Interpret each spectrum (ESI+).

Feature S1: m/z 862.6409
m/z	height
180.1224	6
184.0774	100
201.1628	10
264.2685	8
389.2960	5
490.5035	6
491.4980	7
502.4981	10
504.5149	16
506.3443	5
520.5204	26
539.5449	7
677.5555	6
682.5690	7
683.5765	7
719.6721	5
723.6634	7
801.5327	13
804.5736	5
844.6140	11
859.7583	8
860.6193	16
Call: Tentatively the lipid PC 42:6 (C50H88NO8P, [M+H]+). A better scan would help confirm this. Retention time: 10.6 min.

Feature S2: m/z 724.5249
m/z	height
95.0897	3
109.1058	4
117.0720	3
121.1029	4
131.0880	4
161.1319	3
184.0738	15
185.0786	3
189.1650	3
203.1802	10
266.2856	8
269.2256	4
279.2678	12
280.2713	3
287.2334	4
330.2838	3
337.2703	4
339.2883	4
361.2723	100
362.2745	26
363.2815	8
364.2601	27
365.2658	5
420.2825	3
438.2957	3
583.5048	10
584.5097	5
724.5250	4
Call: Precursor loses C2H8NO4P to 583.5048. The ion is C41H75NO7P+. Likely class: Glycerophospholipids. A better scan would help confirm this. Retention time: 10.3 min.

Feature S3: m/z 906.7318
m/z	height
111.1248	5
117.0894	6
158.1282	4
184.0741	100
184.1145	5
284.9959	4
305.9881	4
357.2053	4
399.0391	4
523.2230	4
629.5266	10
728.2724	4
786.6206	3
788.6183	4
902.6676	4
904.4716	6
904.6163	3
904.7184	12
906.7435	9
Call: Ion C54H101NO7P+, likely [M+H]+ of C54H100NO7P; structure open. Likely class: Glycerophospholipids. A better scan would help confirm this. Retention time: 9.9 min.

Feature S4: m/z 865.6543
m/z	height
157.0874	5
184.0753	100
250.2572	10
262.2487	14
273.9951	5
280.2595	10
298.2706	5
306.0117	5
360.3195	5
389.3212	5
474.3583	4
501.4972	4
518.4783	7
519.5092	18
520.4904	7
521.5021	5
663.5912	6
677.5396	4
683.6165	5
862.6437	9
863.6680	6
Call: Ion formula probably C50H91NO8P+. The selected precursor is its M+1 isotope peak. Retention time: 9.8 min.

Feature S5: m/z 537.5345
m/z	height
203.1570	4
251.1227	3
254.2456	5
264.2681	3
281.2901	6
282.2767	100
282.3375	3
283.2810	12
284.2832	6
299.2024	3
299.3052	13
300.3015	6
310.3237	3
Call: The ion is C34H69N2O2+. A better scan would help confirm this. Retention time: 10.1 min.

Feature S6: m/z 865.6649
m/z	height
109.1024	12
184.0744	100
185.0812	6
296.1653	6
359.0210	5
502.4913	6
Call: Fragments: 185.0812 C9H13O4+, 109.1024 C8H13+. Tentatively the lipid PS 40:0 (C46H90NO10P, [M+NH4]+). Retention time: 10.2 min.

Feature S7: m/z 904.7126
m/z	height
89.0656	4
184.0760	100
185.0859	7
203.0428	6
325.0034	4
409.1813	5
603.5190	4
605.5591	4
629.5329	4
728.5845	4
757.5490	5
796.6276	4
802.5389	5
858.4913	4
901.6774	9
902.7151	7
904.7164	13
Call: Ion C54H99NO7P+, likely [M+H]+ of C54H98NO7P; structure open. Likely class: Glycerophospholipids. Retention time: 9.8 min.

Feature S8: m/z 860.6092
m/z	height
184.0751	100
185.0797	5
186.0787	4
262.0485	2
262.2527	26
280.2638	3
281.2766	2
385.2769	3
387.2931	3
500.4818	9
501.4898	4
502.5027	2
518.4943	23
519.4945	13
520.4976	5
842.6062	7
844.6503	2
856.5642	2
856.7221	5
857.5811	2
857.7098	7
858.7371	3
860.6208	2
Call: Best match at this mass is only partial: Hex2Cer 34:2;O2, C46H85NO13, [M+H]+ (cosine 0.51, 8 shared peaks). Retention time: 9.8 min.

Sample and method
Species: Homo sapiens
Instrument: maXis
Sample: extract: ethyl acetate and methanol; method: Bruker maXis Impact II, C18 reversed-phase LC-MS/MS; clinical group: cystic fibrosis; material: sputum
Data set: Longitudinal CF Sputum Samples
